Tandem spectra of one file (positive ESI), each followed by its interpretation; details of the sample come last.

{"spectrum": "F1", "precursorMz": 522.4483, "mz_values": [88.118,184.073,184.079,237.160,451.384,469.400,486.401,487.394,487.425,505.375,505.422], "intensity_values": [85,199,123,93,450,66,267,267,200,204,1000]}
Losses from the precursor: NH3 to 505.422. Tentative formulas, best first: C32H60NO4+ (score 0.40, explains 40%). tR 2.9 min.

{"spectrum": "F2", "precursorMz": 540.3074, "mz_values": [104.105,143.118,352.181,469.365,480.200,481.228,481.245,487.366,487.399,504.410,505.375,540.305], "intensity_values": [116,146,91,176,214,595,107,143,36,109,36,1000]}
Ion formula probably C26H48NNaO7P+. This ion alone may not settle the call. tR 1.1 min.

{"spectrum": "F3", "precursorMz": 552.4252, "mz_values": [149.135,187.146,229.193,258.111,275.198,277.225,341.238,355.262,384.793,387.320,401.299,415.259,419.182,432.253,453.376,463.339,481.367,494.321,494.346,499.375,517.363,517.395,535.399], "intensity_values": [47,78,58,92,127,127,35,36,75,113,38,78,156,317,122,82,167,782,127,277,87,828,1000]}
Ion formula probably C32H58NO6+. tR 1.1 min.

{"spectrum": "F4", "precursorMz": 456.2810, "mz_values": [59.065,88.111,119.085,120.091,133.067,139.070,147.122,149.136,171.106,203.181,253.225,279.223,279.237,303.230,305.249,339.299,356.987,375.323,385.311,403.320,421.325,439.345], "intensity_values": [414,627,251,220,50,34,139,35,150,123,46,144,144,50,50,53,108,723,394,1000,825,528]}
Low-mass fragments fit 119.085 C9H11+, 88.111 C5H14N+. tR 0.9 min.

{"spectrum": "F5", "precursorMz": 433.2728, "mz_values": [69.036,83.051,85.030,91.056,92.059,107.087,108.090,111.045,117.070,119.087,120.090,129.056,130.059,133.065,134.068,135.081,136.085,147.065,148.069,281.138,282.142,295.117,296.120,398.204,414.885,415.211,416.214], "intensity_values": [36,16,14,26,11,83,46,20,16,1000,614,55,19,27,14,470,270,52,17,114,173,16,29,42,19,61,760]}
Low-mass fragments fit 135.081 C9H11O+, 119.087 C9H11+. tR 0.6 min.

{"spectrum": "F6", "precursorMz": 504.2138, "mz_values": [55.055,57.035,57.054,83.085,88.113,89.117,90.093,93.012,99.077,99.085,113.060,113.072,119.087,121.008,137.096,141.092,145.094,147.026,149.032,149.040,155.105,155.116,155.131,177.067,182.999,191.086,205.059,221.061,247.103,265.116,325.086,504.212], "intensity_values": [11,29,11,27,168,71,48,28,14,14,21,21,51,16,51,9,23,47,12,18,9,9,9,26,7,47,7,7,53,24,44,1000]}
Low-mass fragments fit 141.092 C8H13O2+, 119.087 C9H11+, 113.072 C5H9N2O+, 83.085 C6H11+, 55.055 C4H7+. tR 0.6 min.

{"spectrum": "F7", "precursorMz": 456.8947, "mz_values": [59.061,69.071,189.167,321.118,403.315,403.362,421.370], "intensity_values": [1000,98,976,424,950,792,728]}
Low-mass fragments fit 69.071 C5H9+, 59.061 C2H7N2+. tR 1.5 min.

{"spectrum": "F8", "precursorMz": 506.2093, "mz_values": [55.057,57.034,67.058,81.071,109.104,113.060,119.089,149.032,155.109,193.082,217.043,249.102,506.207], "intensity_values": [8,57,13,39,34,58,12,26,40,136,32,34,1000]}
Low-mass fragments fit 81.071 C6H9+, 57.034 C3H5O+. tR 0.6 min.

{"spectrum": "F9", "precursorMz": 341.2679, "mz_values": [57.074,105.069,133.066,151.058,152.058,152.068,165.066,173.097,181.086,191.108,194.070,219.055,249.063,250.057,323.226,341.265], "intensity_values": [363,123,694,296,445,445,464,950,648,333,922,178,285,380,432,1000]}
Ion formula probably C20H37O4+. Possibly formed in the source. tR 0.8 min.

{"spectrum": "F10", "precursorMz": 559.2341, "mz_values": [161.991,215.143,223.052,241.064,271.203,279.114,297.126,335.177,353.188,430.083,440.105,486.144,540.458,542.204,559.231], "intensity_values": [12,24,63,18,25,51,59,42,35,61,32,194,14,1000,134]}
Tentative formulas, best first: C34H31N4O4+ (score 0.23, explains 94%). tR 1.5 min.

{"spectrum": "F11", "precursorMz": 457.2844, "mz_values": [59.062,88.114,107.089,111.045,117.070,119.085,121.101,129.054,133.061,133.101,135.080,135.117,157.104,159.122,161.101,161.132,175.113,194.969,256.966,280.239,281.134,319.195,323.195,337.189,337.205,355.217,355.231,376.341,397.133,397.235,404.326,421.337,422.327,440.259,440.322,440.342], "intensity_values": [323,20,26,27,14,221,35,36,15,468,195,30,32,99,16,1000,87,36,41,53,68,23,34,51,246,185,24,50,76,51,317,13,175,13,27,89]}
Low-mass fragments fit 161.132 C12H17+, 133.101 C10H13+. tR 0.9 min.

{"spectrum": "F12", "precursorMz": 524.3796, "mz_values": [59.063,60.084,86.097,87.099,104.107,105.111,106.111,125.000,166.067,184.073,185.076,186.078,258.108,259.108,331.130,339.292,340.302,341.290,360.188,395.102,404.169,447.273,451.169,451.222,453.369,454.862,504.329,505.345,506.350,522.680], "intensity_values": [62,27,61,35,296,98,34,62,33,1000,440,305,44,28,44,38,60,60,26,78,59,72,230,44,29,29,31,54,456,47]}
Low-mass fragments fit 104.107 C5H14NO+, 86.097 C5H12N+. Often a marker: 104.107 (choline); isomers are possible. tR 1.9 min.

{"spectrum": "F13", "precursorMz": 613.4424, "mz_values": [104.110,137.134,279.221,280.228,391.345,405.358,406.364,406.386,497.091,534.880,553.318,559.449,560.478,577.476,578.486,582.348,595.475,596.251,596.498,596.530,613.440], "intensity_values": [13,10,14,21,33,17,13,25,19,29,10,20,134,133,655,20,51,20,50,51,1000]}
Ion formula probably C36H62NaO6+. This ion alone may not settle the call. tR 2.0 min.

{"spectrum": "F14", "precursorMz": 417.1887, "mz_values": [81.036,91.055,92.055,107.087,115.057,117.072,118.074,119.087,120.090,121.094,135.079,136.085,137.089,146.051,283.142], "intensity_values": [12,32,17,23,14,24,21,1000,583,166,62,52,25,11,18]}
Ion formula probably C23H29O7+. This spectrum alone may not be enough to confirm it. tR 0.6 min.
Assigned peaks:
135.079 C9H11O+
119.087 C9H11+
Chance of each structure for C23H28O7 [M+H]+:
COc1ccc(CC2COC(=O)C2Cc2cc(OC)c(OC)c(OC)c2)cc1OC, p=0.24
something else, p=0.76

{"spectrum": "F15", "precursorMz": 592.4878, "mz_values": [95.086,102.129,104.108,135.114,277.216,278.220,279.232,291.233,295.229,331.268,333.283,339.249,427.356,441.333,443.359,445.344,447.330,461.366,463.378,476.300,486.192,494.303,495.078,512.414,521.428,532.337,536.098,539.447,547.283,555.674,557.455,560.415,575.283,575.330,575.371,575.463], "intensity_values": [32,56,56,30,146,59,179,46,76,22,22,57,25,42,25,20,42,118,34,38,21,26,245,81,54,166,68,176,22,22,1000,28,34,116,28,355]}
Losses from the precursor: NH3 to 575.463, H2O + NH3 to 557.455. Low-mass fragments fit 104.108 C5H14NO+. tR 2.0 min.

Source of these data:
Sample origin: Homo sapiens
Material: plasma
Time: visit 3
Clinical group: metabolic syndrome
Title: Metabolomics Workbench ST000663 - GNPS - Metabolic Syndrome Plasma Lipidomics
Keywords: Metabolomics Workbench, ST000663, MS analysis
